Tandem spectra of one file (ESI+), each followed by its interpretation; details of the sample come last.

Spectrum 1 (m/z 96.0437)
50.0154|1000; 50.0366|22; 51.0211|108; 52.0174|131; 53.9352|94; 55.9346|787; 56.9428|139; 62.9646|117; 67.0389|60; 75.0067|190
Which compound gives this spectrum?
Ion formula probably C5H6NO+. Some main peaks are unassigned, so the spectrum may be mixed. RT 0.5 min.

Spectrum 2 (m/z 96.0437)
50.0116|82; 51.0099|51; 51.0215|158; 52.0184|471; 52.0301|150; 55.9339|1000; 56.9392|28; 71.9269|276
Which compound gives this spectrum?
Ion formula probably C5H6NO+. Some main peaks are unassigned, so the spectrum may be mixed. RT 0.5 min.

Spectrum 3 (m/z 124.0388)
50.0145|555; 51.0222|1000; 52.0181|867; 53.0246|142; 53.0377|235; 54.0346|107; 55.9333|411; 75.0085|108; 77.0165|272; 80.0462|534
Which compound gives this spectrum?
[M+H]+ of C6H5NO2; best candidate, uncertain: nicotinic acid, O=C(O)c1cccnc1. Estimated probability 0.61. RT 0.5 min.
Assigned peaks: 51.0222 C4H3+ (loss of C2H3NO2) | 52.0181 C3H2N+ (loss of C3H4O2) | 53.0377 C4H5+ (loss of C2HNO2) | 54.0346 C3H4N+ (loss of C3H2O2)
Candidates for C6H5NO2 [M+H]+, with the chance of each: nicotinic acid, O=C(O)c1cccnc1 0.61 | Isonicotinic acid, O=C(O)c1ccncc1 0.08 | something else 0.31

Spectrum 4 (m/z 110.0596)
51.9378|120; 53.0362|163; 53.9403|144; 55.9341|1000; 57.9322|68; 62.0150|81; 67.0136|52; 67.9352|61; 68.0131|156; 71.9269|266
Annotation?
C6H8NO+; most likely C6H7NO as [M+H]+. No structure assigned. Some main peaks are unassigned, so the spectrum may be mixed. RT 0.5 min.

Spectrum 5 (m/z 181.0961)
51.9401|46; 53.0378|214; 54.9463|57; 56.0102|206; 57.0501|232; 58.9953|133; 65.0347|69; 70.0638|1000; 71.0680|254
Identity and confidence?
The ion is C9H13N2O2+. This scan alone may not settle the call. Estimated probability 0.94. RT 0.6 min.
Assigned peaks: 53.0378 C4H5+ | 70.0638 C4H8N+

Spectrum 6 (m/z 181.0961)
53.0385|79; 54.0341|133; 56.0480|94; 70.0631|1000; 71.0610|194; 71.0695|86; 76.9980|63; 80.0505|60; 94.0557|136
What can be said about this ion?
The ion is C9H13N2O2+. This scan alone may not settle the call. Some main peaks are unassigned, so the spectrum may be mixed. RT 0.6 min.

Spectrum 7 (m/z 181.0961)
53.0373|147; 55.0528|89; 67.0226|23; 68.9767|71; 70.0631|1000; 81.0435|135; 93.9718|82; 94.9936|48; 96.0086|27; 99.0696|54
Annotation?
The ion is C9H13N2O2+. This scan alone may not settle the call. Some main peaks are unassigned, so the spectrum may be mixed. RT 0.6 min.

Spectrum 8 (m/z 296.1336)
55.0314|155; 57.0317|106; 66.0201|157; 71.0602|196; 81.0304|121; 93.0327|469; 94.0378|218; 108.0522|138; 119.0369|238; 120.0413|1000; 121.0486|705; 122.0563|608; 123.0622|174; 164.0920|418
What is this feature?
[M+H]+ of C12H17N5O4, probably N6,N6-Dimethyladenosine, CN(C)c1ncnc2c1ncn2C1OC(CO)C(O)C1O. Estimated probability 0.75. RT 0.7 min.
Assigned peaks: 71.0602 C3H7N2+ | 93.0327 C6H5O+ | 121.0486 C4H9O4+ | 164.0920 C7H10N5+ from *n1cnc2c(N(C)C)ncnc21
Candidates for C12H17N5O4 [M+H]+, with the chance of each: N6,N6-Dimethyladenosine, CN(C)c1ncnc2c1ncn2C1OC(CO)C(O)C1O 0.75 | something else 0.25

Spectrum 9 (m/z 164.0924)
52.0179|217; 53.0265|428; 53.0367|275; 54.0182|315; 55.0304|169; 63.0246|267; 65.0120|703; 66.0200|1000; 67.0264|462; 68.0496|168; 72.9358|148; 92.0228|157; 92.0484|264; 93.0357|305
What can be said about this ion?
[M+H]+ of C7H9N5, probably 6-dimethylaminopurine, CN(C)c1ncnc2nc[nH]c12. Estimated probability 0.83. RT 0.7 min.
Assigned peaks: 52.0179 C3H2N+ | 55.0304 C2H3N2+ | 65.0120 C3HN2+ (loss of C4H9N3) | 68.0496 C4H6N+ (loss of C3H4N4) | 92.0228 C4H2N3+ (loss of C3H8N2)
Candidates for C7H9N5 [M+H]+, with the chance of each: 6-dimethylaminopurine, CN(C)c1ncnc2nc[nH]c12 0.83 | something else 0.17

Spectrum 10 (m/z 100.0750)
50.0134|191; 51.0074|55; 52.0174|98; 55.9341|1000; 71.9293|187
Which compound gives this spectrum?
Ion formula probably C5H10NO+. Some main peaks are unassigned, so the spectrum may be mixed. RT 0.7 min.

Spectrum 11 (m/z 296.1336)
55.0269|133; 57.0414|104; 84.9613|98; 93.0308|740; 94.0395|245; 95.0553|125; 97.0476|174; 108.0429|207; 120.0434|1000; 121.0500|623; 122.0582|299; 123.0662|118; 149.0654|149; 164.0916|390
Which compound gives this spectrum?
[M+H]+ of C12H17N5O4, probably N6,N6-Dimethyladenosine, CN(C)c1ncnc2c1ncn2C1OC(CO)C(O)C1O. Estimated probability 0.74. RT 0.7 min.
Assigned peaks: 94.0395 C4H4N3+ | 120.0434 C7H6NO+
Candidates for C12H17N5O4 [M+H]+, with the chance of each: N6,N6-Dimethyladenosine, CN(C)c1ncnc2c1ncn2C1OC(CO)C(O)C1O 0.74 | something else 0.26

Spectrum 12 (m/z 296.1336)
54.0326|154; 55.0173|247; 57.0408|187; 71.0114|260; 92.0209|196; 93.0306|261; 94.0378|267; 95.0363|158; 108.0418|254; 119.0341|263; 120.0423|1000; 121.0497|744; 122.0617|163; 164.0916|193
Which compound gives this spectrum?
[M+H]+ of C12H17N5O4, probably N6,N6-Dimethyladenosine, CN(C)c1ncnc2c1ncn2C1OC(CO)C(O)C1O. Estimated probability 0.79. RT 0.7 min.
Assigned peaks: 54.0326 C3H4N+ | 55.0173 C3H3O+
Candidates for C12H17N5O4 [M+H]+, with the chance of each: N6,N6-Dimethyladenosine, CN(C)c1ncnc2c1ncn2C1OC(CO)C(O)C1O 0.79 | something else 0.21

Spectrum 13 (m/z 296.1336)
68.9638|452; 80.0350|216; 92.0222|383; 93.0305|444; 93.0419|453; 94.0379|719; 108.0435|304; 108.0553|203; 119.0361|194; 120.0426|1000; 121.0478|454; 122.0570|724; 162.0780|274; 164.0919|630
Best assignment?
[M+H]+ of C12H17N5O4, probably N6,N6-Dimethyladenosine, CN(C)c1ncnc2c1ncn2C1OC(CO)C(O)C1O. Estimated probability 0.73. RT 0.7 min.
Assigned peaks: 80.0350 CH6NO3+ | 108.0435 C6H6NO+ | 108.0553 C5H6N3+ | 164.0919 C7H10N5+ from *n1cnc2c(N(C)C)ncnc21
Candidates for C12H17N5O4 [M+H]+, with the chance of each: N6,N6-Dimethyladenosine, CN(C)c1ncnc2c1ncn2C1OC(CO)C(O)C1O 0.73 | something else 0.27

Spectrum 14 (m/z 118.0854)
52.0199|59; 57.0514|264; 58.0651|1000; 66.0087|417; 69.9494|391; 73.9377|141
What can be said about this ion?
Ion formula probably C5H12NO2+. Some main peaks are unassigned, so the spectrum may be mixed. RT 0.7 min.

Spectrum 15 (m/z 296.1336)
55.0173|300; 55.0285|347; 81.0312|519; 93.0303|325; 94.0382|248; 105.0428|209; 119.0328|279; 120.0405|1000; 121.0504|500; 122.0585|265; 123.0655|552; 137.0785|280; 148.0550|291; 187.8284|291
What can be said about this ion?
[M+H]+ of C12H17N5O4, probably N6,N6-Dimethyladenosine, CN(C)c1ncnc2c1ncn2C1OC(CO)C(O)C1O. Estimated probability 0.79. RT 0.7 min.
Assigned peaks: 55.0173 C3H3O+ | 55.0285 C2H3N2+ | 94.0382 C4H4N3+ | 105.0428 C6H5N2+ | 119.0328 C4H7O4+
Candidates for C12H17N5O4 [M+H]+, with the chance of each: N6,N6-Dimethyladenosine, CN(C)c1ncnc2c1ncn2C1OC(CO)C(O)C1O 0.79 | something else 0.21

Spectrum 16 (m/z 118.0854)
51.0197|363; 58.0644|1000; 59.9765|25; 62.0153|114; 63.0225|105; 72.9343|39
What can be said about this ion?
Ion formula probably C5H12NO2+. Estimated probability 0.84. RT 0.8 min.
Assigned peaks: 58.0644 C3H8N+ (loss of C2H4O2)

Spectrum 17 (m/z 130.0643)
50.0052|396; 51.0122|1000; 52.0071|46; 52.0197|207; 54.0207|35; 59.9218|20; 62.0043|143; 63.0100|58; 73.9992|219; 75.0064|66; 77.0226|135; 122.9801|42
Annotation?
Ion formula probably C9H8N+. Possibly formed in the source. Some main peaks are unassigned, so the spectrum may be mixed. RT 0.8 min.

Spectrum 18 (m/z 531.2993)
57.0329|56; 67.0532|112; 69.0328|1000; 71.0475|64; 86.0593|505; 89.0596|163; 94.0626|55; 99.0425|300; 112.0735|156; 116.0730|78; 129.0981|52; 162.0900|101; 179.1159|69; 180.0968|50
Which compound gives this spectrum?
By mass alone: 89.0596 C4H9O2+, 86.0593 C4H8NO+, 57.0329 C3H5O+. Formula: undetermined. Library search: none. RT 0.8 min.

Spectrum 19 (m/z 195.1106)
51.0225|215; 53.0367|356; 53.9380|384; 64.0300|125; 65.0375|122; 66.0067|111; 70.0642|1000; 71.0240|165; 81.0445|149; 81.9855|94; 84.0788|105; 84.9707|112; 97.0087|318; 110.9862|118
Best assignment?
C10H15N2O2+; most likely C10H14N2O2 as [M+H]+. No structure assigned. This scan alone may not settle the call. Estimated probability 0.85. RT 0.9 min.
Assigned peaks: 51.0225 C4H3+ | 65.0375 C5H5+ | 70.0642 C4H8N+ | 71.0240 C2H3N2O+ | 81.0445 C4H5N2+
Candidates for C10H14N2O2 [M+H]+, with the chance of each: O=C1C2CCCN2C(=O)C2CCCN12 0.30 | something else 0.70

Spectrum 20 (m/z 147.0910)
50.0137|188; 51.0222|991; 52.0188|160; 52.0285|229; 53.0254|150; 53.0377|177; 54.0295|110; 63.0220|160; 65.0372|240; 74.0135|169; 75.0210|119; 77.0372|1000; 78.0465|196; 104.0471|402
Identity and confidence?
[M+H]+ of C9H10N2; best candidate, uncertain: Dimethylbenzimidazole, Cc1cc2nc[nH]c2cc1C. Estimated probability 0.70. RT 0.9 min.
Assigned peaks: 51.0222 C4H3+ (loss of C5H8N2) | 52.0188 C3H2N+ (loss of C6H9N) | 53.0377 C4H5+ (loss of C5H6N2) | 63.0220 C5H3+ (loss of C4H8N2) | 65.0372 C5H5+ (loss of C4H6N2) | 77.0372 C6H5+ (loss of C3H6N2)
Candidates for C9H10N2 [M+H]+, with the chance of each: Dimethylbenzimidazole, Cc1cc2nc[nH]c2cc1C 0.70 | something else 0.30

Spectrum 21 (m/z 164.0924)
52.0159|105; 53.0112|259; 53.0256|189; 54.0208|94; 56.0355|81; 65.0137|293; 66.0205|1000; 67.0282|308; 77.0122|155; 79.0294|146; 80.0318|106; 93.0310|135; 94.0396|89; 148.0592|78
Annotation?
[M+H]+ of C7H9N5, probably 6-dimethylaminopurine, CN(C)c1ncnc2nc[nH]c12. Estimated probability 0.88. RT 0.9 min.
Assigned peaks: 65.0137 C3HN2+ (loss of C4H9N3) | 67.0282 C3H3N2+ (loss of C4H7N3) | 77.0122 C4HN2+ (loss of C3H9N3) | 79.0294 C4H3N2+ (loss of C3H7N3) | 94.0396 C4H4N3+ (loss of C3H6N2)
Candidates for C7H9N5 [M+H]+, with the chance of each: 6-dimethylaminopurine, CN(C)c1ncnc2nc[nH]c12 0.88 | something else 0.12

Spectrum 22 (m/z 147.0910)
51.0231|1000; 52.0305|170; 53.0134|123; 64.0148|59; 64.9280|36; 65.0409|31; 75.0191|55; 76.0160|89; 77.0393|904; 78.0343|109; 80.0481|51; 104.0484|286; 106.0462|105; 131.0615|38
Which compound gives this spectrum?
[M+H]+ of C9H10N2, probably Dimethylbenzimidazole, Cc1cc2nc[nH]c2cc1C. Estimated probability 0.71. RT 0.9 min.
Assigned peaks: 51.0231 C4H3+ (loss of C5H8N2) | 53.0134 C2HN2+ (loss of C7H10) | 77.0393 C6H5+ phenyl | 78.0343 C5H4N+ (loss of C4H7N) | 80.0481 C5H6N+ (loss of C4H5N) | 104.0484 C7H6N+ (loss of C2H5N)
Candidates for C9H10N2 [M+H]+, with the chance of each: Dimethylbenzimidazole, Cc1cc2nc[nH]c2cc1C 0.71 | something else 0.29

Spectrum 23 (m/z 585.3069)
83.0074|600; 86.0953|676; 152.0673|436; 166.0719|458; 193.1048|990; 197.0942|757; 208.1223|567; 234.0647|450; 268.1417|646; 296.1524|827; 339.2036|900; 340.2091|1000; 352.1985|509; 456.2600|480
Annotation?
By mass alone: 86.0953 C5H12N+. Formula: undetermined. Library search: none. RT 0.9 min.

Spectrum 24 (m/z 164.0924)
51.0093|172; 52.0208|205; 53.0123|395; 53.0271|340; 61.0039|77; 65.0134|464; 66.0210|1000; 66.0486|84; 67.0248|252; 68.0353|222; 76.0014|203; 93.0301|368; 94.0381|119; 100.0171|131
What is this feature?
[M+H]+ of C7H9N5; best candidate, uncertain: 6-dimethylaminopurine, CN(C)c1ncnc2nc[nH]c12. Estimated probability 0.54. RT 0.9 min.
Assigned peaks: 53.0123 C2HN2+ | 65.0134 C3HN2+ (loss of C4H9N3) | 94.0381 C4H4N3+ (loss of C3H6N2)
Candidates for C7H9N5 [M+H]+, with the chance of each: 6-dimethylaminopurine, CN(C)c1ncnc2nc[nH]c12 0.54 | something else 0.46

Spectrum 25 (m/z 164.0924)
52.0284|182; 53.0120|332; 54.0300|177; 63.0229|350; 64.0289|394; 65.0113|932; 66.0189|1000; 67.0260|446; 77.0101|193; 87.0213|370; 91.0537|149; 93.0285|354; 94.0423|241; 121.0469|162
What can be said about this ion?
The ion is C7H10N5+. This scan alone may not settle the call. Some main peaks are unassigned, so the spectrum may be mixed. RT 1.0 min.

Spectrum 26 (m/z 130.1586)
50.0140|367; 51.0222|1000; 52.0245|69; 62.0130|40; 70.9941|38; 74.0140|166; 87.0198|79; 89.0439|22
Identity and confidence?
The ion is C8H20N+. RT 1.0 min.

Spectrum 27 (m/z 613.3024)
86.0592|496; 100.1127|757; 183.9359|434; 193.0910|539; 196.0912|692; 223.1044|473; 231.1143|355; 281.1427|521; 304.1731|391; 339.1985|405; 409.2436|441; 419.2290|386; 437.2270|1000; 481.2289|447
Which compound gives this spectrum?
By mass alone: 100.1127 C6H14N+, 86.0592 C4H8NO+. Formula: undetermined. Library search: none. RT 1.0 min.

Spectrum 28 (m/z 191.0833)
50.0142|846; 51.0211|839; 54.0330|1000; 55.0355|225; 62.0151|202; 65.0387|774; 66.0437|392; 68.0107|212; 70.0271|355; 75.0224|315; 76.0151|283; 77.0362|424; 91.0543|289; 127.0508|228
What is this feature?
By mass alone: 91.0543 C7H7+, 70.0271 C3H4NO+, 65.0387 C5H5+, 54.0330 C3H4N+. Candidate ion formulas, none certain: C7H15N2O2S+ (score 0.11, explains 69%). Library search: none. RT 1.0 min.

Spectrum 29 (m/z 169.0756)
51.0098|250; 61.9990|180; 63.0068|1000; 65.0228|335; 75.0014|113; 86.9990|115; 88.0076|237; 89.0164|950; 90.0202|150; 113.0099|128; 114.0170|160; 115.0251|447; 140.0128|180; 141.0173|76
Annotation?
The ion is C11H9N2+. This scan alone may not settle the call. Some main peaks are unassigned, so the spectrum may be mixed. RT 1.0 min.

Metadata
Source: Antarctic bacteria
MS platform: Agilent QTOF
Study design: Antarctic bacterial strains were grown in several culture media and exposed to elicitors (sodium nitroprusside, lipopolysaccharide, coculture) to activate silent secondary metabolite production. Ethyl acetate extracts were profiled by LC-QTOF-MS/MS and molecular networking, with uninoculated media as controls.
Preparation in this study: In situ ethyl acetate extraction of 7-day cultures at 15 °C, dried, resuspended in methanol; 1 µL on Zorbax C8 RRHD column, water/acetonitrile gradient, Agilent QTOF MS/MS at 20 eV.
Medium: IMA
Dataset: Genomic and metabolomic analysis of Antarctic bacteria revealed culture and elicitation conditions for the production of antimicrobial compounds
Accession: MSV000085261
